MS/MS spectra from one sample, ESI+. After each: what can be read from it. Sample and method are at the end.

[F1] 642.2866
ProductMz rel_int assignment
396.1939 100
444.2145 33
426.2032 30
397.1974 27
462.2253 25 C23H32N3O7+ (loss of C6H12O6)
318.1836 25 C17H24N3O3+
196.1345 20 C11H18NO2+
606.2655 20 C29H40N3O11+ (loss of 2 H2O)
230.1401 17 C11H20NO4+
624.2779 16 C29H42N3O12+ (loss of H2O)
Which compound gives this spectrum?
Tentative composition C29H44N3O13+. (p = 0.53). RT 2.8 min.

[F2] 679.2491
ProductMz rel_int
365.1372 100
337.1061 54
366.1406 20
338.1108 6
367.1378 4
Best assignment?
Ranked ion formulas (unconfirmed): C29H43O18+ (96% of fragment height). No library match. RT 2.9 min.

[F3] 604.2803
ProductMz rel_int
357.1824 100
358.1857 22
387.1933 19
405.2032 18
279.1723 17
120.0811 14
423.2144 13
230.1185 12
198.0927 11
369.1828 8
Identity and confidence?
No confident formula. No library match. RT 3.0 min.

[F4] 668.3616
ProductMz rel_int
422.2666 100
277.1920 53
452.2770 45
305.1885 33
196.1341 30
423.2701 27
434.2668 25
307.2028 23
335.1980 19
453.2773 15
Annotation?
Ranked ion formulas (unconfirmed): C34H55NO10P+ (97% of fragment height). If right, neutral C34H54NO10P, [M+H]+. If C34H55NO10P+: fragment formulas: 434.2668 C21H41NO6P+, 335.1980 C16H32O5P+, 307.2028 C15H32O4P+, 277.1920 C14H30O3P+, 196.1341 C11H18NO2+. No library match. RT 3.0 min.

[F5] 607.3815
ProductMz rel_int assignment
213.1246 100 C10H17N2O3+
296.1996 76
197.1296 56 C10H17N2O2+
395.2668 24
297.2026 18
605.2225 16
169.1352 14 C9H17N2O+
214.1283 13
365.1359 12 C17H21N2O7+
367.2738 12
What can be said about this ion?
Tentatively CC(C)C(NC(=O)C1CCCN1)C(=O)NC(C(=O)NC(C(=O)N1CCCC1C(=O)N1CCCC1C(=O)O)C(C)C)C(C)C or a related isomer (C30H50N6O7, [M+H]+). Likely class: Polypeptides. (p = 0.63). RT 3.1 min.
Candidates for C30H50N6O7 [M+H]+, with the chance of each: CC(C)C(NC(=O)C1CCCN1)C(=O)NC(C(=O)NC(C(=O)N1CCCC1C(=O)N1CCCC1C(=O)O)C(C)C)C(C)C (63%); CC(C)C(N)C(=O)N1CCCC1C(=O)NC(C(=O)NC(C(=O)N1CCCC1C(=O)N1CCCC1C(=O)O)C(C)C)C(C)C (in silico) (4%); other (33%)

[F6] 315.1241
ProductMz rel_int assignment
149.0605 100 C9H9O2+ (loss of C9H10O3)
105.0337 37 C7H5O+
150.0638 11
106.0370 2
95.0492 2
Which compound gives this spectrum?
Tentatively Diethylene glycol dibenzoate, O=C(OCCOCCOC(=O)c1ccccc1)c1ccccc1 (C18H18O5, [M+H]+). (p = 0.56). RT 3.2 min.
Candidates for C18H18O5 [M+H]+, with the chance of each: Diethylene glycol dibenzoate, O=C(OCCOCCOC(=O)c1ccccc1)c1ccccc1 (56%); other (44%)

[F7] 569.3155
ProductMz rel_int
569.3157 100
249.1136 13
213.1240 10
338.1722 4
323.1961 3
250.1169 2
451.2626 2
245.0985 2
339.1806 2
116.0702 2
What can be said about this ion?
Tentatively dodecaethylene glycol, OCCOCCOCCOCCOCCOCCOCCOCCOCCOCCOCCOCCO (C24H50O13, [M+Na]+). Likely class: Organooxygen compounds. Another ion of the same compound would help confirm this. (p = 0.70). RT 3.3 min.

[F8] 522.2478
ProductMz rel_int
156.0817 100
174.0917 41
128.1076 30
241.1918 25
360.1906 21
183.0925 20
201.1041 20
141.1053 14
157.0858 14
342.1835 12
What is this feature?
Precursor loses C6H10O5 to 360.1906, C6H12O6 to 342.1835. No confident formula. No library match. RT 3.4 min.

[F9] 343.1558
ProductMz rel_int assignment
105.0335 100 C7H5O+
163.0765 88 C10H11O2+ (loss of C10H12O3)
128.1079 18
181.0512 16 C9H9O4+ (loss of C11H14O)
164.0800 15
106.0371 11
215.0240 5
195.1168 5 C15H15+ (loss of C5H8O5)
225.0827 3
184.1320 3
Annotation?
Tentatively Di(propylene glycol) dibenzoate, CC(COCC(C)OC(=O)c1ccccc1)OC(=O)c1ccccc1 (C20H22O5, [M+H]+). Likely class: Benzene and substituted derivatives. (p = 0.59). RT 3.4 min.
Candidates for C20H22O5 [M+H]+, with the chance of each: Di(propylene glycol) dibenzoate, CC(COCC(C)OC(=O)c1ccccc1)OC(=O)c1ccccc1 (59%); 2-(2-benzoyloxypropoxy)propyl benzoate, CC(COC(=O)c1ccccc1)OCC(C)OC(=O)c1ccccc1 (11%); 3-(3-benzoyloxypropoxy)propyl benzoate, O=C(OCCCOCCCOC(=O)c1ccccc1)c1ccccc1 (10%); 2-(1-benzoyloxypropan-2-yloxy)propyl benzoate, CC(COC(=O)c1ccccc1)OC(C)COC(=O)c1ccccc1 (9%); other (11%)

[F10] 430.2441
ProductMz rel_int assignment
216.1242 100 C10H18NO4+
159.0662 34 C7H11O4+ from *CCOC(=O)CCC(=O)OC
123.1168 16 C9H15+
115.0394 14 C5H7O3+ from *C(=O)CCC(=O)OC
217.1280 14
430.2458 8 C21H36NO8+ precursor
242.1395 6 C12H20NO4+ (loss of C9H16O4)
99.0451 6 C5H7O2+
102.0906 5 C5H12NO+
81.0705 3
Identity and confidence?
[M+H]+ of C21H35NO8, probably COC(=O)CCC(=O)OCCN1C(C)(C)CC(OC(=O)CCC(=O)OC)CC1(C)C. Likely class: Carboxylic acids and derivatives. (p = 0.78). RT 3.4 min.
Candidates for C21H35NO8 [M+H]+, with the chance of each: COC(=O)CCC(=O)OCCN1C(C)(C)CC(OC(=O)CCC(=O)OC)CC1(C)C (78%); other (22%)

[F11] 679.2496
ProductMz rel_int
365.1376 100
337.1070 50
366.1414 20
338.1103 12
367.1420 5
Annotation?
Tentative composition C38H40NaO10+. Another ion of the same compound would help confirm this. (p = 0.76). RT 3.4 min.

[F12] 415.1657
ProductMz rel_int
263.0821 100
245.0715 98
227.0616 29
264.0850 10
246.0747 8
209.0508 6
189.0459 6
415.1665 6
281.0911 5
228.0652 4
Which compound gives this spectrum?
Tentative composition C19H27O10+. May be an in-source fragment. Much of the strong signal is not assigned to this ion. RT 3.5 min.

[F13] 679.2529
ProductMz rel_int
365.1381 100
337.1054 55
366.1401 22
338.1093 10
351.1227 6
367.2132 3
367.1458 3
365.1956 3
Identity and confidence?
Tentative composition C38H40NaO10+. Another ion of the same compound would help confirm this. (p = 0.71). RT 3.6 min.

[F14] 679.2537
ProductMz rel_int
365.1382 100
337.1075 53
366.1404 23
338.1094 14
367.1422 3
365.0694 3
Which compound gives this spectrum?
Tentative composition C38H40NaO10+. Another ion of the same compound would help confirm this. (p = 0.77). RT 3.7 min.

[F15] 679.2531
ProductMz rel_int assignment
365.1381 100
337.1080 48
366.1410 22
391.0856 10 C22H15O7+
338.1128 7
485.0724 6
365.0830 3
367.1464 3
373.0758 3
287.0629 2
Best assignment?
Tentative composition C38H40NaO10+. Another ion of the same compound would help confirm this. (p = 0.73). RT 3.7 min.

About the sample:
Organism: Homo sapiens
Instrument: maXis
Preparation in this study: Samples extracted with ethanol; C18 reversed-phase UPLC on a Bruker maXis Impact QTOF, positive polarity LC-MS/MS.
Run details: clinical group: healthy late preterm infant; method: C18 RP-UPLC maXis Impact positive mode; material: feces
Keywords: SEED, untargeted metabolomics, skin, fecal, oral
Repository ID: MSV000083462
